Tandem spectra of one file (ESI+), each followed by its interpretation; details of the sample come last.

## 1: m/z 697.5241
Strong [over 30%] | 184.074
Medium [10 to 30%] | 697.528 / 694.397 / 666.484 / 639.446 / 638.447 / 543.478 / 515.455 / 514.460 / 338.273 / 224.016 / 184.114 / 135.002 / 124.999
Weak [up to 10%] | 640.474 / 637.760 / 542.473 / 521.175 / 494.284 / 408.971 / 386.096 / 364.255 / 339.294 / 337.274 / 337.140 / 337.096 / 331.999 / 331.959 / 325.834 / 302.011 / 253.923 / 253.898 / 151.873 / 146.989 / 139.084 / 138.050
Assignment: Likely formula C39H73N2O6P ([M+H]+, ion C39H74N2O6P+). Observed at 470 s.
Peaks: 697.528 C39H74N2O6P+ (precursor); 666.484 C38H69NO6P+ (loss of CH5N); 639.446 C35H64N2O6P+ (loss of C4H10); 514.460 C34H60NO2+

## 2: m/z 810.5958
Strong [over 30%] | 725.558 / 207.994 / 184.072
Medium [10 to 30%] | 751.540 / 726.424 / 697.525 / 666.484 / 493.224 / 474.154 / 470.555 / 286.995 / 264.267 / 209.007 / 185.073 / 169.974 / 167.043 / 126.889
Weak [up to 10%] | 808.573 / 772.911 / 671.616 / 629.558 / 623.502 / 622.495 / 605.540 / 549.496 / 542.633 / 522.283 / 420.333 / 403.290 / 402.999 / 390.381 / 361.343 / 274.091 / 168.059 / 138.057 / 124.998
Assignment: Probably PC 38:4, C46H84NO8P, as [M+H]+. Observed at 473 s.
Peaks: 666.484 C38H69NO6P+; 623.502 C34H72O7P+; 622.495 C37H69NO4P+; 286.995 C10H8O8P+; 264.267 C18H34N+

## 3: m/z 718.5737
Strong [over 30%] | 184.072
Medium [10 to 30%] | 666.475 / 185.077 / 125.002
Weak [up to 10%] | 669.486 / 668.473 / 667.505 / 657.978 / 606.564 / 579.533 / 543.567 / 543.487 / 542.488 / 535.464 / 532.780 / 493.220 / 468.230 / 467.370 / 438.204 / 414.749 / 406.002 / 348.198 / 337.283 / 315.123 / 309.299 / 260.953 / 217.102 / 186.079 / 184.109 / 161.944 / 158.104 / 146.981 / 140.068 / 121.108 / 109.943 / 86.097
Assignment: Probably PC O-32:1, C40H80NO7P, as [M+H]+. Observed at 481 s.
Peaks: 579.533 C37H71O4+; 543.487 C33H68O3P+; 217.102 C17H13+; 184.109 C6H19NO3P+; 86.097 C5H12N+

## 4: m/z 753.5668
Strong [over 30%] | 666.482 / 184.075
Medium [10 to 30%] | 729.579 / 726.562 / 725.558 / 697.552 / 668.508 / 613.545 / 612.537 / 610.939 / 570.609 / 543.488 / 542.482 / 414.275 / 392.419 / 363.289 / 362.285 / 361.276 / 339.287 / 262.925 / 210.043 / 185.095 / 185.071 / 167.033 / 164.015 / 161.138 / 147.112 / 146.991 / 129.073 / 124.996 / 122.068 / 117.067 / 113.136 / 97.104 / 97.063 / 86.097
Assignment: Best ion formula, uncertain: C43H79NO7P+. The selected precursor is its M+1 isotope peak. Observed at 494 s.

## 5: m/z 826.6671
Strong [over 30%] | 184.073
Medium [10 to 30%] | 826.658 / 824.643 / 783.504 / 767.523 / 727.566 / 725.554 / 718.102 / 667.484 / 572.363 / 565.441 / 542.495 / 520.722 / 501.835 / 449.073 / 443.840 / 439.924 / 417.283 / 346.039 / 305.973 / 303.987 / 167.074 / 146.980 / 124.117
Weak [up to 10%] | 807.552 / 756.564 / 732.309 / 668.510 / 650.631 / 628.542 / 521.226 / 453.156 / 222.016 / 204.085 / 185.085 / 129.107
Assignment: Best ion formula, uncertain: C48H93NO7P+. This scan alone may not settle the call. Observed at 496 s.

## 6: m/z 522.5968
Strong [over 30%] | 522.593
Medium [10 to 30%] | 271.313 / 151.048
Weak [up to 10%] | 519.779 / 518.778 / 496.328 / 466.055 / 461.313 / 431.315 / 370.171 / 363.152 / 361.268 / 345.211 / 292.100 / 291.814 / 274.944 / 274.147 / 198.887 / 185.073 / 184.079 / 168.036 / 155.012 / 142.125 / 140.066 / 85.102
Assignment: Best ion formula, uncertain: C36H76N+. This scan alone may not settle the call. Observed at 499 s.

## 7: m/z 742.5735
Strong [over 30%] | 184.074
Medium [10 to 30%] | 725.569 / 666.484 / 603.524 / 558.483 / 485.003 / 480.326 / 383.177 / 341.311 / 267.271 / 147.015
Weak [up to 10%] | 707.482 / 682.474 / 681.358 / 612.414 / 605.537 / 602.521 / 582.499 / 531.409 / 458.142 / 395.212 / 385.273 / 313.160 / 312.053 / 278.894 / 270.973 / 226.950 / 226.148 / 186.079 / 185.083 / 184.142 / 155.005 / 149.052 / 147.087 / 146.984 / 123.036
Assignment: Tentatively the lipid PC O-34:3 (C42H80NO7P, [M+H]+). Observed at 506 s.
Peaks: 725.569 C42H80NO6P+•; 582.499 C35H69NO3P+; 146.984 C4H4O4P+

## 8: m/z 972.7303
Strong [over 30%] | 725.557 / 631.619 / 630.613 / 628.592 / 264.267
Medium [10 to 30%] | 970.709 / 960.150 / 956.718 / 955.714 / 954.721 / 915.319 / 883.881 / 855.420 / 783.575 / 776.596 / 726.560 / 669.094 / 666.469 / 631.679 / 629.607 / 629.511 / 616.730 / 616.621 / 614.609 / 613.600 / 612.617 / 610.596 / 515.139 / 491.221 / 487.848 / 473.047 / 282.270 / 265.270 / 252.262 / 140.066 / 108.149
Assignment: Best ion formula, uncertain: C54H102NO13+. The call may need more than this one scan. Observed at 517 s.

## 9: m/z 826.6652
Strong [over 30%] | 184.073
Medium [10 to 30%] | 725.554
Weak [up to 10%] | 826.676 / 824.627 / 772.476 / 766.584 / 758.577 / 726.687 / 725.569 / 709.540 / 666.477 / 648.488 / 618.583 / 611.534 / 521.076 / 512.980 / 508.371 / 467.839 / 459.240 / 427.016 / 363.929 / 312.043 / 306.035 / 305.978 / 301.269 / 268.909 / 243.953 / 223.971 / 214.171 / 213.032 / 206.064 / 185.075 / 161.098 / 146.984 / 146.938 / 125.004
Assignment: Tentatively the lipid PC O-40:3 (C48H92NO7P, [M+H]+). Observed at 521 s.
Peaks: 826.676 C48H93NO7P+ (precursor); 726.687 C45H93NO3P+ (loss of C3O4); 618.583 C40H76NO3+; 146.984 C4H4O4P+

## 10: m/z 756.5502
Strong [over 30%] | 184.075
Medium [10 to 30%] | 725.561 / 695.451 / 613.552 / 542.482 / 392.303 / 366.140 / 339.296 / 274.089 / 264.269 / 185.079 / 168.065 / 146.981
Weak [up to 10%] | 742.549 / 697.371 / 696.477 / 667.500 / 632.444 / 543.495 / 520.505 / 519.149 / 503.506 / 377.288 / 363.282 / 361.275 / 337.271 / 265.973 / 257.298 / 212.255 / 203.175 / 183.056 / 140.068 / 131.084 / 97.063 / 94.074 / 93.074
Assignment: Probably PC 34:3, C42H78NO8P, as [M+H]+. Observed at 523 s.
Peaks: 613.552 C41H73O3+; 520.505 C34H66NO2+; 361.275 C23H37O3+; 264.269 C18H34N+; 168.065 C8H10NO3+

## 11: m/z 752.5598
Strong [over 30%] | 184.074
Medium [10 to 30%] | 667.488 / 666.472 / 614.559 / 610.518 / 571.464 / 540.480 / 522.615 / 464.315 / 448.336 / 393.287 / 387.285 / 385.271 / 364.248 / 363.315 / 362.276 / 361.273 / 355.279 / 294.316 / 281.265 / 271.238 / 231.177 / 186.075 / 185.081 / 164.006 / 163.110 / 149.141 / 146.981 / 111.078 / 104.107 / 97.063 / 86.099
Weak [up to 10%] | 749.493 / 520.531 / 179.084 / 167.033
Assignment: Best ion formula, uncertain: C43H79NO7P+. Observed at 525 s.
Peaks: 667.488 C42H68O4P+ (loss of CH11NO3); 540.480 C36H62NO2+; 464.315 C23H47NO6P+; 364.248 C21H34NO4+; 361.273 C23H37O3+; 294.316 C20H40N+; 186.075 C8H12NO4+; 179.084 C7H16O3P+; 104.107 C5H14NO+

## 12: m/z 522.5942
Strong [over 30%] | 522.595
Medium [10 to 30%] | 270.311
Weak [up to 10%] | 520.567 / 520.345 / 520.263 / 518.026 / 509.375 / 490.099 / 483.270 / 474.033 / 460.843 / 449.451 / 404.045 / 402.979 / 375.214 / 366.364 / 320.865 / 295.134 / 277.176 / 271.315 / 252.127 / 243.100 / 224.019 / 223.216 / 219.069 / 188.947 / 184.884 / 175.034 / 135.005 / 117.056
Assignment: Best ion formula, uncertain: C36H76N+. This scan alone may not settle the call. Observed at 531 s.

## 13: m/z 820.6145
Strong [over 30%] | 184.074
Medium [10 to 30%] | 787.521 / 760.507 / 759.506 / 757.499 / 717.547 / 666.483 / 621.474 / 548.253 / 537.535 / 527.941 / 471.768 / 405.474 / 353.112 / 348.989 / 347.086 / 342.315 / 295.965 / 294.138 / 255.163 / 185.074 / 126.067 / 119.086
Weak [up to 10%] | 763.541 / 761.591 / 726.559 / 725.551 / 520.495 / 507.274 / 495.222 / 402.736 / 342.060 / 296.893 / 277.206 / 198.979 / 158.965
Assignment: Tentatively the lipid PC O-40:6 (C48H86NO7P, [M+H]+). This scan alone may not settle the call. Observed at 540 s.
Peaks: 726.559 C45H77NO4P+ (loss of C3H10O3); 717.547 C43H76NO5P+•; 666.483 C38H69NO6P+; 537.535 C39H69+; 342.315 C24H40N+; 255.163 C17H21NO+•; 198.979 C7H4O5P+; 119.086 C9H11+

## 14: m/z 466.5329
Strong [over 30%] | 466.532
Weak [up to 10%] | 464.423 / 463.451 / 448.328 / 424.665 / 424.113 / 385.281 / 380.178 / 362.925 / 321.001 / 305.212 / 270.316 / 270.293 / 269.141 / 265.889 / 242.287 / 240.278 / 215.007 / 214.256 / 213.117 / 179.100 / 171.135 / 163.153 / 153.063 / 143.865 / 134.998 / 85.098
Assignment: Best ion formula, uncertain: C32H68N+. Observed at 541 s.

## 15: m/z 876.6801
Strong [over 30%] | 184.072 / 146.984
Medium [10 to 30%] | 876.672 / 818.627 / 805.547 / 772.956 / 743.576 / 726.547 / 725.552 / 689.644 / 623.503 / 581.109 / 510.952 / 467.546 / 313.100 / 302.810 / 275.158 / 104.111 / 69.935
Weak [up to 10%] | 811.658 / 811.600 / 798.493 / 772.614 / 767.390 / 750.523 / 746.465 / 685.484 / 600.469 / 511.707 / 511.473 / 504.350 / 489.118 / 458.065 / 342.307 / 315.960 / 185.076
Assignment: Tentatively the lipid PC O-44:6 (C52H94NO7P, [M+H]+). This scan alone may not settle the call. Observed at 544 s.
Peaks: 811.658 C48H92O7P+ (loss of C4H3N); 743.576 C46H80O5P+; 726.547 C41H77NO7P+; 725.552 C42H78O7P+; 689.644 C45H85O4+; 511.473 C32H63O4+; 146.984 C4H4O4P+

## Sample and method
Acquired on: maXis
Run details: method: C18 reversed-phase, positive ESI, maXis qTOF; run type: blank
Study: Cross Sectional CF Sputum Samples
Accession: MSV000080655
